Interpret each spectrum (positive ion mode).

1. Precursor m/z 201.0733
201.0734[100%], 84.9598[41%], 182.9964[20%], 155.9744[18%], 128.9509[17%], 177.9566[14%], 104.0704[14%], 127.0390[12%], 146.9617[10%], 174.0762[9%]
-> Reads as inorganic or metal-containing ion. This scan alone may not settle the call. Estimated probability 0.78. Observed at 11.9 min.

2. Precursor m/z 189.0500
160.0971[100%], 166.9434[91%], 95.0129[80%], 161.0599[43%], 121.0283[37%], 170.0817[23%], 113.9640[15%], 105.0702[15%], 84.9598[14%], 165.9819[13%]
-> Unassigned. Observed at 11.9 min.

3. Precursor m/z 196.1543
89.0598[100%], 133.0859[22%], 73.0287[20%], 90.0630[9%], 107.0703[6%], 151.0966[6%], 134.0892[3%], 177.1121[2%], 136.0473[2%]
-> [M+NH4]+ of C8H18O4; probably 2-[2-(2-Ethoxyethoxy)ethoxy]ethanol, CCOCCOCCOCCO or a near isomer. Estimated probability 0.78. Observed at 12.0 min.
Chance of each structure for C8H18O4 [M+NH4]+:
- 2-[2-(2-Ethoxyethoxy)ethoxy]ethanol, CCOCCOCCOCCO: 0.40
- not listed: 0.60
Peaks:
- 73.0287 C3H5O2+
- 89.0598 C4H9O2+
- 107.0703 C4H11O3+ (loss of C4H11NO)
- 151.0966 C6H15O4+ (loss of C2H7N)

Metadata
MS platform: Q Exactive
Study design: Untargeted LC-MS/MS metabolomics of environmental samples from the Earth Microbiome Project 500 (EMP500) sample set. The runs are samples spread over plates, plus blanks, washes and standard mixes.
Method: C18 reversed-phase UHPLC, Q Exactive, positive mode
Run type: blank
Project: EMP 500 Metabolomics
